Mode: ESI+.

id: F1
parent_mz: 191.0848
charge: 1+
81.034 <2>; 83.049 <2> C5H7O+; 85.028 <2> C4H5O2+; 87.044 <26> C4H7O2+; 88.022 <31> C3H6NS+; 91.054 <2> C7H7+;
99.044 <4> C5H7O2+; 105.048 <51> C3H9N2S+; 117.070 <2>; 131.069 <2>; 131.085 <2>; 138.004 <4>;
145.065 <2>; 145.101 <5>; 146.060 <6>; 159.058 <2>; 173.094 <2>; 191.084 <100> precursor
ID: C7H15N2O2S+; most likely C7H14N2O2S as [M+H]+. No structure assigned. Estimated probability 0.80. It comes off at 136 s.

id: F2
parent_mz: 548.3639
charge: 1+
81.070 <10> C6H9+; 87.044 <19> C4H7O2+; 89.060 <100> C4H9O2+; 94.065 <5>; 99.044 <4> C5H7O2+; 99.081 <18> C6H11O+;
101.060 <5> C5H9O2+; 117.091 <7> C6H13O2+; 119.060 <6>; 131.071 <4> C6H11O3+; 133.086 <76> C6H13O3+; 143.107 <14> C8H15O2+;
151.097 <5> C6H15O4+; 177.112 <14> C8H17O4+; 187.133 <5> C10H19O3+; 212.118 <90>; 231.159 <5> C12H23O4+; 531.338 <8> C24H51O12+
ID: C24H54NO12+; most likely C24H50O12 as [M+NH4]+. No structure assigned. Estimated probability 0.87. It comes off at 324 s.
Possible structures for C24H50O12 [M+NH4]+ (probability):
CCC(COCCOCCOCCO)(COCCOCCOCCO)COCCOCCOCCO (11%)
CCC(O)COCCOCCOCCOCCOCCOCCOCCOCCOCCOCCO (5%)
OCCOCCOCCOCCOCCOCCCCC(O)COCCOCCOCCOCCO (in silico) (4%)
OCCOCCOCCOCCOCCOCCCCOCCOCCOCCOCCOCCO (in silico) (3%)
something else (77%)

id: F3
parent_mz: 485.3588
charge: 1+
81.070 <3>; 84.081 <6> C5H10N+; 102.091 <100> C5H12NO+; 123.117 <8> C9H15+; 128.107 <6> C7H14NO+; 184.170 <5> C11H22NO+;
302.196 <12> C15H28NO5+; 485.359 <69> precursor
ID: Tentatively CC1(C)CC(OC(=O)CCC(=O)OC2CC(C)(C)N(CCO)C(C)(C)C2)CC(C)(C)N1CCO or a related isomer (C26H48N2O6, [M+H]+). Estimated probability 0.53. It comes off at 351 s.
Possible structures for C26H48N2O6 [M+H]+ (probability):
CC1(C)CC(OC(=O)CCC(=O)OC2CC(C)(C)N(CCO)C(C)(C)C2)CC(C)(C)N1CCO (42%)
CCON1C(C)(C)CC(OC(=O)CCC(=O)OC2CC(C)(C)N(OCC)C(C)(C)C2)CC1(C)C (4%)
something else (54%)

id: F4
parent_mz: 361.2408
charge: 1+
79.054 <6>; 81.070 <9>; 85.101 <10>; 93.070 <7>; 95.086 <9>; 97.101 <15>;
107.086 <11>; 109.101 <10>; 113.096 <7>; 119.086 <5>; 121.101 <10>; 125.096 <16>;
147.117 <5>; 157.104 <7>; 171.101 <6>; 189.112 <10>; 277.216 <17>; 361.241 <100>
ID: Candidate ion formulas, none certain: C19H37O4S+ (score 0.58, explains 100%). If right, neutral C19H36O4S, [M+H]+. Under C19H37O4S+: main product ions: 277.216 C18H29O2+, 189.112 C9H17O4+, 171.101 C9H15O3+, 157.104 C9H17S+, 147.117 C11H15+, 125.096 C8H13O+, 121.101 C9H13+, 119.086 C9H11+, 113.096 C7H13O+, 109.101 C8H13+, 107.086 C8H11+, 97.101 C7H13+, 95.086 C7H11+, 93.070 C7H9+, 85.101 C6H13+, 81.070 C6H9+, 79.054 C6H7+. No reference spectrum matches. It comes off at 420 s.

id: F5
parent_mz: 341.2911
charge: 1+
81.070 <5> C6H9+; 83.049 <18> C5H7O+; 95.086 <4> C7H11+; 100.076 <3> C5H10NO+; 154.159 <28> C10H20N+; 155.143 <3> C10H19O+;
172.170 <8> C10H22NO+; 196.181 <3> C11H22N3+; 197.165 <17> C11H21N2O+; 214.192 <9> C11H24N3O+; 225.196 <4> C13H25N2O+; 236.201 <2> C15H26NO+;
253.227 <4> C15H29N2O+; 254.212 <25> C15H28NO2+; 271.238 <2> C15H31N2O2+; 279.207 <15>; 296.233 <2> C16H30N3O2+; 341.292 <100> precursor
ID: C18H37N4O2+; most likely C18H36N4O2 as [M+H]+. No structure assigned. Estimated probability 0.72. It comes off at 433 s.

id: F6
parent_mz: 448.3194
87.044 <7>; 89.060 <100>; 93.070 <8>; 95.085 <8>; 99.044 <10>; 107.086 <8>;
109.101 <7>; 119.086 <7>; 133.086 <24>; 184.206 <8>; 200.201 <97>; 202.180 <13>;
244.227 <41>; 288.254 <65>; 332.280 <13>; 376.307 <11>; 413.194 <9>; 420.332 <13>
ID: Fragments with one fitting formula: 133.086 C6H13O3+, 119.086 C9H11+, 109.101 C8H13+, 107.086 C8H11+, 99.044 C5H7O2+, 95.085 C7H11+, 93.070 C7H9+, 89.060 C4H9O2+, 87.044 C4H7O2+. Commonly read as 133.086 (polyethylene glycol unit), 89.060 (polyethylene glycol unit), though other structures fit. Formula: undetermined. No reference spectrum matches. It comes off at 460 s.

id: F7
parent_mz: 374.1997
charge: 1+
81.070 <22> C6H9+; 85.029 <100> C4H5O2+; 95.086 <19> C7H11+; 109.101 <14> C8H13+; 117.070 <17> C9H9+; 131.086 <35> C10H11+;
145.101 <34> C11H13+; 171.011 <17> C7H7O3S+; 183.080 <12> C13H11O+; 185.027 <47> C8H9O3S+; 199.042 <17> C9H11O3S+; 213.058 <11> C10H13O3S+;
229.086 <12>; 297.206 <19> C17H29O4+; 315.126 <21> C15H23O5S+; 321.152 <64> C18H25O3S+; 339.162 <73> C18H27O4S+; 357.173 <29> C18H29O5S+
ID: C18H32NO5S+; most likely C18H28O5S as [M+NH4]+. No structure assigned. Estimated probability 0.85. It comes off at 462 s.

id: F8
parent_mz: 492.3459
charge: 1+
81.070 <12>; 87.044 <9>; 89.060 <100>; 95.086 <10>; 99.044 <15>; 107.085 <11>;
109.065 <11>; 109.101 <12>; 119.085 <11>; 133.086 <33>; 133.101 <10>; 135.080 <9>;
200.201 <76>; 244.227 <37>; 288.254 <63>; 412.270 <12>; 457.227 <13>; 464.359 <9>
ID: Fragments with one fitting formula: 135.080 C9H11O+, 133.101 C10H13+, 133.086 C6H13O3+, 119.085 C9H11+, 109.101 C8H13+, 109.065 C7H9O+, 107.085 C8H11+, 99.044 C5H7O2+, 95.086 C7H11+, 89.060 C4H9O2+, 87.044 C4H7O2+, 81.070 C6H9+. Commonly read as 133.086 (polyethylene glycol unit), 89.060 (polyethylene glycol unit), though other structures fit. Formula: undetermined. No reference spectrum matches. It comes off at 464 s.

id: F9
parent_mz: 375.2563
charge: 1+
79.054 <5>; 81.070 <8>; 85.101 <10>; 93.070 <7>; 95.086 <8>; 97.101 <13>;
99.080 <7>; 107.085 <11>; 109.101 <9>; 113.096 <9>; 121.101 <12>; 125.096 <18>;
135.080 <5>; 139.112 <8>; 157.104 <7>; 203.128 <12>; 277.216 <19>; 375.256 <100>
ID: Candidate ion formulas, none certain: C20H39O4S+ (score 0.58, explains 100%). If right, neutral C20H38O4S, [M+H]+. Under C20H39O4S+: fragment formulas: 277.216 C18H29O2+, 203.128 C10H19O4+, 157.104 C9H17S+, 139.112 C9H15O+, 135.080 C9H11O+, 125.096 C8H13O+, 121.101 C9H13+, 113.096 C7H13O+, 109.101 C8H13+, 107.085 C8H11+, 99.080 C6H11O+, 97.101 C7H13+, 95.086 C7H11+, 93.070 C7H9+, 85.101 C6H13+, 81.070 C6H9+, 79.054 C6H7+. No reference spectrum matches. It comes off at 494 s.

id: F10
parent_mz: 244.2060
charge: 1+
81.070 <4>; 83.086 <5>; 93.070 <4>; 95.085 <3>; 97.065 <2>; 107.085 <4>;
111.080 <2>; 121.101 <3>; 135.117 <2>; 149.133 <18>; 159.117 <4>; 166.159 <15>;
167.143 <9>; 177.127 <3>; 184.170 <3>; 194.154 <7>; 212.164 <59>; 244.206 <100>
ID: Neutral losses: C6H6 to 166.159. Fragments with one fitting formula: 166.159 C11H20N+, 159.117 C12H15+, 149.133 C11H17+, 107.085 C8H11+, 93.070 C7H9+, 83.086 C6H11+, 81.070 C6H9+. Formula: undetermined. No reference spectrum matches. It comes off at 500 s.

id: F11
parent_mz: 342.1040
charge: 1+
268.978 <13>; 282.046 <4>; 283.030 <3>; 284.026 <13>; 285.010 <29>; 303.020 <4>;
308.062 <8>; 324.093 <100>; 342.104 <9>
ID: Neutral losses: H2O to 324.093. Candidate ion formulas, none certain: C21H13FN3O+ (score 0.59, explains 56%). If right, neutral C21H12FN3O, [M+H]+. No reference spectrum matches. It comes off at 519 s.

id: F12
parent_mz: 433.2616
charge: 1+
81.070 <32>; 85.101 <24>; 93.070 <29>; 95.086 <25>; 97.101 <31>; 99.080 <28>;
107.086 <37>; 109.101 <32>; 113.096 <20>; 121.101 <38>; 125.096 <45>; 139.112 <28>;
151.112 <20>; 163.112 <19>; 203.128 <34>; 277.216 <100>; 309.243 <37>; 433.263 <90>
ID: Candidate ion formulas, none certain: C22H41O6S+ (score 0.84, explains 96%); C25H38ClN2O2+ (score 0.10, explains 89%). If right, neutral C22H40O6S, [M+H]+. Under C22H41O6S+: peaks explained: 309.243 C19H33O3+, 277.216 C18H29O2+, 203.128 C10H19O4+, 163.112 C11H15O+, 151.112 C10H15O+, 139.112 C9H15O+, 125.096 C8H13O+, 121.101 C9H13+, 113.096 C7H13O+, 109.101 C8H13+, 107.086 C8H11+, 99.080 C6H11O+, 97.101 C7H13+, 95.086 C7H11+, 93.070 C7H9+, 85.101 C6H13+, 81.070 C6H9+. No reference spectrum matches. It comes off at 526 s.

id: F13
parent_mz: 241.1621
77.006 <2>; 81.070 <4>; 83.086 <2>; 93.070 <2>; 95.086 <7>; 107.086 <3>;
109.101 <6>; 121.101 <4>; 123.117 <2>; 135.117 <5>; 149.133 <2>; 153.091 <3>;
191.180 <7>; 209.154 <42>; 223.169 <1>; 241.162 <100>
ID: Fragments with one fitting formula: 135.117 C10H15+, 121.101 C9H13+, 109.101 C8H13+, 107.086 C8H11+, 95.086 C7H11+, 93.070 C7H9+, 81.070 C6H9+. Formula: undetermined. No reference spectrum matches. It comes off at 533 s.

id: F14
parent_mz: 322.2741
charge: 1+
84.081 <6> C5H10N+; 98.060 <10> C5H8NO+; 101.060 <84> C5H9O2+; 116.071 <13> C5H10NO2+; 118.086 <57> C5H12NO2+; 130.086 <44> C6H12NO2+;
152.107 <5> C9H14NO+; 166.159 <8> C11H20N+; 184.133 <56> C10H18NO2+; 186.149 <44> C10H20NO2+; 198.149 <19> C11H20NO2+; 215.128 <8>;
252.196 <41> C15H26NO2+; 254.212 <96> C15H28NO2+; 259.170 <4>; 287.164 <7>; 305.175 <9>; 322.275 <100> precursor
ID: C20H36NO2+; most likely C20H35NO2 as [M+H]+. No structure assigned. Estimated probability 0.89. It comes off at 539 s.

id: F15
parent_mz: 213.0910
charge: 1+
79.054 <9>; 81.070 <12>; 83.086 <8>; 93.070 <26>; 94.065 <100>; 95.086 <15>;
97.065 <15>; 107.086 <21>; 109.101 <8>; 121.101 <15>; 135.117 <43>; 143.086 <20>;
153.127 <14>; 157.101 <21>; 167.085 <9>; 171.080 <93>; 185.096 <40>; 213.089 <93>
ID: Neutral losses: CO to 185.096, C2H2O to 171.080. Fragments with one fitting formula: 157.101 C12H13+, 143.086 C11H11+, 135.117 C10H15+, 107.086 C8H11+, 94.065 C6H8N+, 93.070 C7H9+, 81.070 C6H9+, 79.054 C6H7+. Formula: undetermined. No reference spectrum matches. It comes off at 542 s.

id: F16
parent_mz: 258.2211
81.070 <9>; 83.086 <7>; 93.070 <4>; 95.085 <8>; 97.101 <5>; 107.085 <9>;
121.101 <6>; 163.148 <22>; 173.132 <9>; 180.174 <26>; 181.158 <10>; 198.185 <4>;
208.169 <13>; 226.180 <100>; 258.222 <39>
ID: Neutral losses: C6H6 to 180.174. Fragments with one fitting formula: 173.132 C13H17+, 163.148 C12H19+, 121.101 C9H13+, 107.085 C8H11+, 97.101 C7H13+, 95.085 C7H11+, 83.086 C6H11+, 81.070 C6H9+. Formula: undetermined. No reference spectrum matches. It comes off at 551 s.

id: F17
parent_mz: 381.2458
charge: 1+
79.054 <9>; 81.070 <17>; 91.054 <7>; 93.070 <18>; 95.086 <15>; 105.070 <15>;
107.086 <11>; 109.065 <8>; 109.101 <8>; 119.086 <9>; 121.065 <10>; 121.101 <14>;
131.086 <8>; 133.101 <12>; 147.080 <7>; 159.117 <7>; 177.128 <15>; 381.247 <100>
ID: Candidate ion formulas, none certain: C22H37O3S+ (score 0.58, explains 100%). Under C22H37O3S+: main product ions: 177.128 C12H17O+, 159.117 C12H15+, 147.080 C10H11O+, 133.101 C10H13+, 131.086 C10H11+, 121.101 C9H13+, 121.065 C8H9O+, 119.086 C9H11+, 109.101 C8H13+, 109.065 C7H9O+, 107.086 C8H11+, 105.070 C8H9+, 95.086 C7H11+, 93.070 C7H9+, 91.054 C7H7+, 81.070 C6H9+, 79.054 C6H7+. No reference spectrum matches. It comes off at 560 s.

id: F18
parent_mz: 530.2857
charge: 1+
81.071 <6>; 98.098 <30>; 137.023 <23> C7H5O3+; 224.201 <24> C14H26NO+; 234.113 <19> C13H16NO3+; 240.244 <34> C14H30N3+;
241.228 <42> C14H29N2O+; 250.155 <30> C13H20N3O2+; 251.139 <28> C13H19N2O3+; 258.254 <12> C14H32N3O+; 291.195 <8> C18H27O3+; 376.259 <13> C21H34N3O3+;
377.244 <28> C21H33N2O4+; 386.171 <24> C20H24N3O5+; 387.155 <22> C20H23N2O6+; 394.270 <100> C21H36N3O4+; 404.182 <12> C20H26N3O6+; 530.283 <26> precursor
ID: Ion formula probably C28H40N3O7+. Estimated probability 0.56. It comes off at 569 s.

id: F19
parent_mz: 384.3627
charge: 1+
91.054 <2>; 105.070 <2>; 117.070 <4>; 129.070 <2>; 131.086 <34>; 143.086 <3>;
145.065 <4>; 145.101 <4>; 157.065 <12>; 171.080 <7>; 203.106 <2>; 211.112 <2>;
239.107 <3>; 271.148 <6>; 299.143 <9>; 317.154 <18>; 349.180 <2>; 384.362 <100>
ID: Fragments with one fitting formula: 145.101 C11H13+, 143.086 C11H11+, 131.086 C10H11+, 129.070 C10H9+, 117.070 C9H9+, 105.070 C8H9+, 91.054 C7H7+. Formula: undetermined. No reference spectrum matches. It comes off at 620 s.

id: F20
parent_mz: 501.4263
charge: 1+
81.070 <21> C6H9+; 83.086 <11> C6H11+; 93.070 <8> C7H9+; 95.086 <22> C7H11+; 97.101 <10> C7H13+; 109.101 <41> C8H13+;
121.101 <8> C9H13+; 123.117 <8> C9H15+; 135.117 <7> C10H15+; 155.107 <39> C9H15O2+; 172.133 <100> C9H18NO2+; 173.117 <42> C9H17O3+;
217.195 <9> C16H25+; 235.206 <15> C16H27O+; 302.293 <11>; 320.304 <25>; 336.327 <17> C22H42NO+; 337.330 <48>
ID: Ion formula probably C28H57N2O5+. Another ion of the same compound would help confirm this. Estimated probability 0.72. It comes off at 673 s.

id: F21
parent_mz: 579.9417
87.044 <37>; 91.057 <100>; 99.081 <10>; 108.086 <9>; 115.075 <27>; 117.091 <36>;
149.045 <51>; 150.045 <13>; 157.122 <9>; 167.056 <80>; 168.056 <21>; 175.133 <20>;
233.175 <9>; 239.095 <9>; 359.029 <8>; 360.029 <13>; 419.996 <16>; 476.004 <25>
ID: Fragments with one fitting formula: 168.056 C10H6N3+, 157.122 C9H17O2+, 149.045 C5H9O5+, 117.091 C6H13O2+, 115.075 C6H11O2+, 99.081 C6H11O+, 87.044 C4H7O2+. Formula: undetermined. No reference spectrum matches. It comes off at 683 s.

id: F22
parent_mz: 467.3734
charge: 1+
81.070 <44> C6H9+; 83.086 <34> C6H11+; 91.054 <14> C7H7+; 93.070 <41> C7H9+; 95.086 <36> C7H11+; 97.101 <34> C7H13+;
105.070 <20> C8H9+; 107.086 <28> C8H11+; 109.101 <54> C8H13+; 119.086 <19> C9H11+; 121.102 <14> C9H13+; 123.117 <34> C9H15+;
133.101 <100> C10H13+; 151.112 <63> C10H15O+; 169.123 <18> C10H17O2+; 263.238 <14>; 299.258 <25> C18H35O3+; 467.374 <71> precursor
ID: C28H51O5+; most likely C28H50O5 as [M+H]+. No structure assigned. Estimated probability 0.75. It comes off at 686 s.

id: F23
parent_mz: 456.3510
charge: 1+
81.070 <87> C6H9+; 83.086 <54> C6H11+; 93.070 <38> C7H9+; 95.086 <100> C7H11+; 97.101 <51> C7H13+; 107.085 <29> C8H11+;
109.101 <74> C8H13+; 119.086 <25> C9H11+; 121.101 <29> C9H13+; 123.117 <36> C9H15+; 133.101 <46> C10H13+; 135.117 <32> C10H15+;
137.133 <24> C10H17+; 271.228 <24>; 301.290 <40> C22H37+; 319.300 <96> C22H39O+; 336.325 <47>; 407.299 <30> C25H43O2S+
ID: Ion formula probably C26H50NO3S+. Estimated probability 0.52. It comes off at 694 s.

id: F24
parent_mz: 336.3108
81.070 <38> C6H9+; 83.086 <23> C6H11+; 85.101 <18> C6H13+; 89.060 <100>; 93.070 <10> C7H9+; 95.086 <44> C7H11+;
97.101 <22> C7H13+; 107.086 <9> C8H11+; 109.101 <27> C8H13+; 119.086 <8> C9H11+; 121.101 <15> C9H13+; 123.117 <13> C9H15+;
133.086 <31>; 135.117 <14> C10H15+; 147.117 <9> C11H15+; 151.097 <70> C6H15O4+; 301.290 <24>; 319.295 <30>
ID: [M+NH4]+ of C18H38O4; probably Triethylene Glycol Monododecyl Ether, CCCCCCCCCCCCOCCOCCOCCO or a near isomer. Estimated probability 0.78. It comes off at 727 s.
Possible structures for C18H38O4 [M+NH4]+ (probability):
Triethylene Glycol Monododecyl Ether, CCCCCCCCCCCCOCCOCCOCCO (78%)
2-[2-[2-(3-methylundecoxy)ethoxy]ethoxy]ethanol, CCCCCCCCC(C)CCOCCOCCOCCO (3%)
something else (19%)

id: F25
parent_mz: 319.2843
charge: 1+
81.070 <7> C6H9+; 85.101 <15> C6H13+; 87.934 <3>; 89.060 <100>; 91.902 <4>; 95.085 <5> C7H11+;
107.070 <4> C4H11O3+; 109.065 <4>; 109.102 <4> C8H13+; 131.085 <4>; 133.086 <18>; 137.844 <3>;
151.097 <27> C6H15O4+; 151.113 <4>; 211.196 <4>; 259.136 <5>; 274.189 <3>; 301.180 <5>
ID: [M+H]+ of C18H38O4; probably Triethylene Glycol Monododecyl Ether, CCCCCCCCCCCCOCCOCCOCCO or a near isomer. Estimated probability 0.78. It comes off at 733 s.
Possible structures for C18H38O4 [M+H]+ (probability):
Triethylene Glycol Monododecyl Ether, CCCCCCCCCCCCOCCOCCOCCO (78%)
something else (22%)

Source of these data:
Source given for the study: environmental samples
MS platform: Q Exactive
Study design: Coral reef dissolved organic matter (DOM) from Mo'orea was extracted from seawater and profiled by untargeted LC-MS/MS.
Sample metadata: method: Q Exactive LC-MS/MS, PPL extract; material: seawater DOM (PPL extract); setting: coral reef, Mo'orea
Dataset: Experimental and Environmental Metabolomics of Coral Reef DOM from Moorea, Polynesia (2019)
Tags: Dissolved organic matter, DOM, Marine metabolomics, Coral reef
